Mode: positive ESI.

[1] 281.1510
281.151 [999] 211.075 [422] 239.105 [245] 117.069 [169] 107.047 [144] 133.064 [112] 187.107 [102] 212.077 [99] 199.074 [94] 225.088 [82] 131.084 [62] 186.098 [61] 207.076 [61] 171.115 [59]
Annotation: Ion formula C19H21O2+; adduct and structure open. This scan alone may not settle the call. Estimated probability 0.94. Elutes at 4.6 min.
Fragment ions: 281.151 = C19H21O2+ precursor; 239.105 = C16H15O2+ loss of C3H6; 211.075 = C14H11O2+ loss of C5H10; 199.074 = C13H11O2+ loss of C6H10; 171.115 = C13H15+ loss of C6H6O2; 133.064 = C9H9O+ loss of C10H12O; 131.084 = C10H11+ loss of C9H10O2; 117.069 = C9H9+ loss of C10H12O2

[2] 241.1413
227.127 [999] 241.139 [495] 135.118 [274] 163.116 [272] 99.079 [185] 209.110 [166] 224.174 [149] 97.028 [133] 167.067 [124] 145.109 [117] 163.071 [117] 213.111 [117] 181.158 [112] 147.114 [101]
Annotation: Tentative composition C13H21O4+. This scan alone may not settle the call. Elutes at 4.6 min.

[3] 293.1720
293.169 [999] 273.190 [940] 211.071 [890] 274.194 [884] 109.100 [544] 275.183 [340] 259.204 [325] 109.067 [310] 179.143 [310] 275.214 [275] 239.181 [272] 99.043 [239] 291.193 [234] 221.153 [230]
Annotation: No formula scored well. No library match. Elutes at 4.6 min.

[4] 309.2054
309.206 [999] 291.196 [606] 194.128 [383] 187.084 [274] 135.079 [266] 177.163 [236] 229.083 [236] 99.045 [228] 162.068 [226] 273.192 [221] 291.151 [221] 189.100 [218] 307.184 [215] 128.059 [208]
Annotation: Tentative composition C18H29O4+. Much of the strong signal is not assigned to this ion. Elutes at 4.6 min.

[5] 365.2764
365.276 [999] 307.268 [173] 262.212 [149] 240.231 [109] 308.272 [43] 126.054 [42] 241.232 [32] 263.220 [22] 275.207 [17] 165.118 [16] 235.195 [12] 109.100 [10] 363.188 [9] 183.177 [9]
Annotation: Ion formula C19H38N2NaO3+; adduct and structure open. Likely class: Carboxylic acids and derivatives. This scan alone may not settle the call. Estimated probability 0.95. Elutes at 4.6 min.
Fragment ions: 365.276 = C19H38N2NaO3+ precursor; 275.207 = C15H28N2NaO+ loss of C4H10O2; 262.212 = C15H29NNaO+ loss of C4H9NO2; 240.231 = C15H30NO+ loss of C4H8NNaO2; 126.054 = C6H8NO2+; 109.100 = C8H13+

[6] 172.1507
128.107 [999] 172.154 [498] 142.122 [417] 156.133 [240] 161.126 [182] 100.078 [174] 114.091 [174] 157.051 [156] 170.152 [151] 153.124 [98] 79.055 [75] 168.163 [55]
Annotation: No formula scored well. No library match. Elutes at 4.7 min.

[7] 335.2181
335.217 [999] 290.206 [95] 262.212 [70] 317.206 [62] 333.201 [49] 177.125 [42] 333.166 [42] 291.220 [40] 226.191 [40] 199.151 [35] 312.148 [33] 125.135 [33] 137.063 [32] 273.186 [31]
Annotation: Tentative composition C18H32NaO4+. Elutes at 4.7 min.

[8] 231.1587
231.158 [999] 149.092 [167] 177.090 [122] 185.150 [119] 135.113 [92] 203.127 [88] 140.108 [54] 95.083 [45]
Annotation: Ion formula C12H23O4+; adduct and structure open. This scan alone may not settle the call. Elutes at 4.7 min.

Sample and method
Organism or sample type: Homo sapiens
MS platform: maXis
Preparation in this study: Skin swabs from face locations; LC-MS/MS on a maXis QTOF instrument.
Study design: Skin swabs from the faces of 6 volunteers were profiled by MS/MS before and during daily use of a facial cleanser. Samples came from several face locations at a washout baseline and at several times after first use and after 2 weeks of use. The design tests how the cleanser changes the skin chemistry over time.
Treatment: Colgate facial cleanser
Material: facial skin swab
Time: day 1, 8 hours after first use
Study: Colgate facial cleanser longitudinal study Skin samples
